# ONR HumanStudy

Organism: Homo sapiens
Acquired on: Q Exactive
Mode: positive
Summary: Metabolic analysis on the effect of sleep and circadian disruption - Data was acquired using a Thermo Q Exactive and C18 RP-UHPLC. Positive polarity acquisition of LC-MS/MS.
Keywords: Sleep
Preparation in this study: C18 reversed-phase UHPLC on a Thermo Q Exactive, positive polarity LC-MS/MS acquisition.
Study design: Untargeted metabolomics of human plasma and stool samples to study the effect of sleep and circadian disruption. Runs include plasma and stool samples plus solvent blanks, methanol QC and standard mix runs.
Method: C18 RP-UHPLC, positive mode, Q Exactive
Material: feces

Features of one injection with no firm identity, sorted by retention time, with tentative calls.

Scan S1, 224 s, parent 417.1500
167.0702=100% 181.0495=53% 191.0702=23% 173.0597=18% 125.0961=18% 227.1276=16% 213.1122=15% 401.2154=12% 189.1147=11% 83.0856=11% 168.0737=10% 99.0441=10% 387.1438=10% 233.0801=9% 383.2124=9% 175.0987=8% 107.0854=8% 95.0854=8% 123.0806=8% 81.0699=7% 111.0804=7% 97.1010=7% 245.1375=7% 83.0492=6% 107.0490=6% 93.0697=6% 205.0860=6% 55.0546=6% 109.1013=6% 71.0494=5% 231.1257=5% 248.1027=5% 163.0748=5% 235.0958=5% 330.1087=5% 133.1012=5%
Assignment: Low-mass fragments fit 109.1013 C8H13+, 107.0854 C8H11+, 97.1010 C7H13+, 95.0854 C7H11+, 93.0697 C7H9+, 83.0856 C6H11+, 81.0699 C6H9+, 55.0546 C4H7+. Ranked ion formulas (unconfirmed): C17H25N2O10+ (score 0.25, explains 88%).

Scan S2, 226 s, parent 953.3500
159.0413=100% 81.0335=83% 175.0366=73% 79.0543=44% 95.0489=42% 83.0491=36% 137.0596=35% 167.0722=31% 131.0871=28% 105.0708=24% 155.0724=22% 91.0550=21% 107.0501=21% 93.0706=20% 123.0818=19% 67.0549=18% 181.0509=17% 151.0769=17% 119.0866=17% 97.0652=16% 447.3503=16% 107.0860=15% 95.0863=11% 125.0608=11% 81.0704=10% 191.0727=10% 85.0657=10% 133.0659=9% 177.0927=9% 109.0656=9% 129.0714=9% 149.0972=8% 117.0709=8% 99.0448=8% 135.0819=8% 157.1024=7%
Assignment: Low-mass fragments fit 119.0866 C9H11+, 107.0501 C7H7O+, 105.0708 C8H9+, 97.0652 C6H9O+, 93.0706 C7H9+, 91.0550 C7H7+, 79.0543 C6H7+, 67.0549 C5H7+. Often a marker: 91.0550 (benzyl or tropylium); isomers are possible.

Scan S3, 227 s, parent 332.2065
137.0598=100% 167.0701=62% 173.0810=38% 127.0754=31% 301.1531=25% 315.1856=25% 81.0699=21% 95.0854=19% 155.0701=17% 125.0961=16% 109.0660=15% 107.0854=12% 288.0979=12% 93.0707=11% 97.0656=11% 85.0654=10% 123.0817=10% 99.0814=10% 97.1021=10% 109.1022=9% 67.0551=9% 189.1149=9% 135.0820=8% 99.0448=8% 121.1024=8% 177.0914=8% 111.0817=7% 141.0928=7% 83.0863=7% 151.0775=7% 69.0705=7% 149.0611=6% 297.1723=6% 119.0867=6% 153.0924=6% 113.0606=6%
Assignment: Main product ions: 173.0810 C8H13O4+, 167.0701 C9H11O3+, 137.0598 C8H9O2+, 127.0754 C7H11O2+, 95.0854 C7H11+, 81.0699 C6H9+. C16H30NO6+; most likely C16H26O6 as [M+NH4]+. No structure assigned.

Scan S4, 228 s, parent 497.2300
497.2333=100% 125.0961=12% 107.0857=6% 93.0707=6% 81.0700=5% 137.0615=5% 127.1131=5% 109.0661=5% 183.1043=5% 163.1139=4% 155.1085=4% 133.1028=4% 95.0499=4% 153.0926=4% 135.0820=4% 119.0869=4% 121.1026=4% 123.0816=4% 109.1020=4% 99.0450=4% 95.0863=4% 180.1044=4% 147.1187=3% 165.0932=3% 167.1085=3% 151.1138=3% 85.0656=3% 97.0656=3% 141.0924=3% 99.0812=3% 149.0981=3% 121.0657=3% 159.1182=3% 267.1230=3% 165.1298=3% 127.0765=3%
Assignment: Low-mass fragments fit 109.1020 C8H13+, 107.0857 C8H11+, 99.0450 C5H7O2+, 95.0863 C7H11+, 95.0499 C6H7O+, 93.0707 C7H9+, 85.0656 C5H9O+, 81.0700 C6H9+.

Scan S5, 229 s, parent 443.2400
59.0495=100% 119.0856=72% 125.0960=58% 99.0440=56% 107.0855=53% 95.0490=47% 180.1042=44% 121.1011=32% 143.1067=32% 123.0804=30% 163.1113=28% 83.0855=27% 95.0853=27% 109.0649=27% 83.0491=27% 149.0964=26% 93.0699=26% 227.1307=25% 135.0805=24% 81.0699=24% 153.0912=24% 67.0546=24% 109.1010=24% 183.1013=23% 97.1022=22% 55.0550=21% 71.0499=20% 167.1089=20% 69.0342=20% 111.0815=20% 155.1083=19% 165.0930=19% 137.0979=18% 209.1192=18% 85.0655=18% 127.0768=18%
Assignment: Tentative composition C24H36NaO6+. This ion alone may not settle the call.

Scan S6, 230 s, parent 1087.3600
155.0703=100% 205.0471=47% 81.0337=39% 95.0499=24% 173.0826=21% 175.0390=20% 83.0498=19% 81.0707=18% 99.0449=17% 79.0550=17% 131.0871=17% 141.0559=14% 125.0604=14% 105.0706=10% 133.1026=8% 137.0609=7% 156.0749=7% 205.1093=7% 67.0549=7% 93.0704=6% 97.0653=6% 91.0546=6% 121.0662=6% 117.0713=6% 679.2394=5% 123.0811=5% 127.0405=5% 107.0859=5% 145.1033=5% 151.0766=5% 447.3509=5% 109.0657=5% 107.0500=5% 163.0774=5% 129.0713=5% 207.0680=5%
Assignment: Low-mass fragments fit 125.0604 C7H9O2+, 105.0706 C8H9+, 99.0449 C5H7O2+, 95.0499 C6H7O+, 83.0498 C5H7O+, 81.0707 C6H9+, 79.0550 C6H7+, 67.0549 C5H7+.

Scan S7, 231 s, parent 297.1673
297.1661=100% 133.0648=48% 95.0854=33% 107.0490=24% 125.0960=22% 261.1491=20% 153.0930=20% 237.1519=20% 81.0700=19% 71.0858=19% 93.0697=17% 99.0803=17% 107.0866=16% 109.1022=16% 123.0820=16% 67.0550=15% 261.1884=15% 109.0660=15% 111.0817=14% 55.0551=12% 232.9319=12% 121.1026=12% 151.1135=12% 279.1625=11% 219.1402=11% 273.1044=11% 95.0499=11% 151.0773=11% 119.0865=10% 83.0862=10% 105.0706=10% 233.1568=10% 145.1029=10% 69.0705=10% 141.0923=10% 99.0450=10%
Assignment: Low-mass fragments fit 109.1022 C8H13+, 107.0866 C8H11+, 95.0854 C7H11+, 93.0697 C7H9+, 81.0700 C6H9+, 71.0858 C5H11+, 67.0550 C5H7+, 55.0551 C4H7+.

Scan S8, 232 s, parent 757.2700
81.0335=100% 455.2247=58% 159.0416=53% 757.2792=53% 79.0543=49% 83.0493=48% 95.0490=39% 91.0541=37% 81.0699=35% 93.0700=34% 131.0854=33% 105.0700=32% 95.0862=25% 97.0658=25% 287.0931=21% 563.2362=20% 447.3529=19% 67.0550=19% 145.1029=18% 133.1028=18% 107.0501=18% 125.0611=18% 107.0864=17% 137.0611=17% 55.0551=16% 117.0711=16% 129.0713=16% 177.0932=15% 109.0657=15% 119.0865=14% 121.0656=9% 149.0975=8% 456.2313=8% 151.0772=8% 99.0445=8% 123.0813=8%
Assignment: Low-mass fragments fit 131.0854 C10H11+, 105.0700 C8H9+, 97.0658 C6H9O+, 95.0862 C7H11+, 93.0700 C7H9+, 91.0541 C7H7+, 81.0699 C6H9+, 79.0543 C6H7+. Often a marker: 91.0541 (benzyl or tropylium); isomers are possible.

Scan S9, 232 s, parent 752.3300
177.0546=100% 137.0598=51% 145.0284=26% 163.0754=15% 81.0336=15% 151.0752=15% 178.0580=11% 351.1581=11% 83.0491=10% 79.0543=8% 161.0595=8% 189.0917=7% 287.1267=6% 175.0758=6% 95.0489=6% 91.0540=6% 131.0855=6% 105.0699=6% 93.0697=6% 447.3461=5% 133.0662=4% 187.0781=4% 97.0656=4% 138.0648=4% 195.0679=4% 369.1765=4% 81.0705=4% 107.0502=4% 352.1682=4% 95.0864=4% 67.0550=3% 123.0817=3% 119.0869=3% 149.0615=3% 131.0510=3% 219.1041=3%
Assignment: Low-mass fragments fit 131.0855 C10H11+, 105.0699 C8H9+, 93.0697 C7H9+, 91.0540 C7H7+, 79.0543 C6H7+. Ranked ion formulas (unconfirmed): C33H54NO18+ (score 0.22, explains 95%).

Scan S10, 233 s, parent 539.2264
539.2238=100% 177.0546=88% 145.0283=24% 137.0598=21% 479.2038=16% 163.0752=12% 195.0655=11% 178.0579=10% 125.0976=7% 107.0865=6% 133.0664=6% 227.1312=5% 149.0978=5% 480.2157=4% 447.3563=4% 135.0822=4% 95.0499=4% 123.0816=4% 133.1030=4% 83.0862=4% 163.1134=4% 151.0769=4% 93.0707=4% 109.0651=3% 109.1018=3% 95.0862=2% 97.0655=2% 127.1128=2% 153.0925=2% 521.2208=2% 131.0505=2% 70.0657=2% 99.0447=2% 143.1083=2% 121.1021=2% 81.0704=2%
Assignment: Neutral losses: C2H4O2 to 479.2038. Fragment formulas: 177.0546 C10H9O3+, 145.0283 C9H5O2+. Likely Hanultarin, COc1cc(C=CC(=O)OCC(Cc2ccc(O)c(OC)c2)C(CO)Cc2ccc(O)c(OC)c2)ccc1O (C30H34O9, [M+H]+).
Possible structures for C30H34O9 [M+H]+ (probability): 70% Hanultarin, COc1cc(C=CC(=O)OCC(Cc2ccc(O)c(OC)c2)C(CO)Cc2ccc(O)c(OC)c2)ccc1O | 30% none of these

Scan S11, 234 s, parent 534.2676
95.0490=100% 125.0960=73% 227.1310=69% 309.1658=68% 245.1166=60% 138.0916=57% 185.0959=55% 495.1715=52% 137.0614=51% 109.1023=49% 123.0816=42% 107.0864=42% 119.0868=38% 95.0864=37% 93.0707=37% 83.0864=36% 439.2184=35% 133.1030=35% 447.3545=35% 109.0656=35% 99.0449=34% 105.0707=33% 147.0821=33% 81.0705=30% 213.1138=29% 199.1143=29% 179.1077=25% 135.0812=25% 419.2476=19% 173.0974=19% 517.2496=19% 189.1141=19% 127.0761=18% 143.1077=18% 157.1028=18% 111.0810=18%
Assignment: Tentative composition C28H40NO9+. This ion alone may not settle the call.

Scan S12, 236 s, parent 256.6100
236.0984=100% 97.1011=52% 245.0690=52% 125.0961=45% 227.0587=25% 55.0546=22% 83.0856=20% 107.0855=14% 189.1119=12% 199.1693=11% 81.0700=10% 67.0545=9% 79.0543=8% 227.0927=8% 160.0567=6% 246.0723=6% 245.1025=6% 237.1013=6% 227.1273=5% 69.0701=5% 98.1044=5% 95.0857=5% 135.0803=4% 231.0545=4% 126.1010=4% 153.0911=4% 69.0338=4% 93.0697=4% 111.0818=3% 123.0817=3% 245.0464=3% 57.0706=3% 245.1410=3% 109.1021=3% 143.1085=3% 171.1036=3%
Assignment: Low-mass fragments fit 55.0546 C4H7+.

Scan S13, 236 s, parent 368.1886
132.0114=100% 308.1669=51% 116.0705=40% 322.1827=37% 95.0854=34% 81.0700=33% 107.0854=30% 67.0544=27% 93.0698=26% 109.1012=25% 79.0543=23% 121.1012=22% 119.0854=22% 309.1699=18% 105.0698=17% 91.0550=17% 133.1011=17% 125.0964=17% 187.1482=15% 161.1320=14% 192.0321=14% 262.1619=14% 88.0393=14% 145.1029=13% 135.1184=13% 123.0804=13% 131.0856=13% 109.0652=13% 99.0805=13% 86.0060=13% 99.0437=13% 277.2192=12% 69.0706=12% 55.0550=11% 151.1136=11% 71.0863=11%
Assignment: Neutral losses: CH2O2 to 322.1827, C2H4O2 to 308.1669. Ranked ion formulas (unconfirmed): C19H30NO4S+ (score 0.85, explains 96%). If right, neutral C19H29NO4S, [M+H]+. If C19H30NO4S+: peaks explained: 322.1827 C18H28NO2S+, 308.1669 C17H26NO2S+, 132.0114 C4H6NO2S+, 116.0705 C5H10NO2+.

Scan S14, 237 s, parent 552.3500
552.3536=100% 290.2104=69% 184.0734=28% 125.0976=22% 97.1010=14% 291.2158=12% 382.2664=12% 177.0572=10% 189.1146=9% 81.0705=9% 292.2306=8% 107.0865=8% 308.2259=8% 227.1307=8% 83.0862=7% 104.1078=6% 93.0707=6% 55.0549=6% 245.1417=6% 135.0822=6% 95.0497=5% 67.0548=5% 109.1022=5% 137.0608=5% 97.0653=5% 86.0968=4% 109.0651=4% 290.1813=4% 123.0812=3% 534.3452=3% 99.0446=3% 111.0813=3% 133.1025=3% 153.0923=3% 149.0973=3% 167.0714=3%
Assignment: Low-mass fragments fit 107.0865 C8H11+, 104.1078 C5H14NO+, 97.1010 C7H13+, 95.0497 C6H7O+, 93.0707 C7H9+, 83.0862 C6H11+, 81.0705 C6H9+, 55.0549 C4H7+.

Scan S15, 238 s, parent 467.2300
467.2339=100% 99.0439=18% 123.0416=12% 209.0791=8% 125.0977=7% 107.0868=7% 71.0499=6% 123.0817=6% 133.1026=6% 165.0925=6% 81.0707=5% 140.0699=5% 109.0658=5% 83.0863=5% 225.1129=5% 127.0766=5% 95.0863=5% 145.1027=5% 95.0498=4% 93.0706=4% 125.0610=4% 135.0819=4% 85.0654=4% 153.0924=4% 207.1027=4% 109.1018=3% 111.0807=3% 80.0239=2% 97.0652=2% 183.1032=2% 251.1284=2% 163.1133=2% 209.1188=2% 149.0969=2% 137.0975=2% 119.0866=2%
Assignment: Low-mass fragments fit 109.0658 C7H9O+, 95.0863 C7H11+, 95.0498 C6H7O+, 93.0706 C7H9+, 85.0654 C5H9O+, 83.0863 C6H11+, 81.0707 C6H9+, 71.0499 C4H7O+.

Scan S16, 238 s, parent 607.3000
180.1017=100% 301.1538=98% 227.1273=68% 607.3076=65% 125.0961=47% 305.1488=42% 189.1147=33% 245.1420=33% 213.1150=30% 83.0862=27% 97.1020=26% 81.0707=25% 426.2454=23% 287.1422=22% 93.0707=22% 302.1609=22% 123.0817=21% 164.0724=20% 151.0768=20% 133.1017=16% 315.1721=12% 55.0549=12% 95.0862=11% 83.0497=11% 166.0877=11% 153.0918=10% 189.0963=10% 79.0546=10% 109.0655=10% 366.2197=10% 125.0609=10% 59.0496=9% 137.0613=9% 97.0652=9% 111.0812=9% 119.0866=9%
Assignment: Low-mass fragments fit 133.1017 C10H13+, 97.1020 C7H13+, 95.0862 C7H11+, 93.0707 C7H9+, 83.0862 C6H11+, 83.0497 C5H7O+, 81.0707 C6H9+, 55.0549 C4H7+.
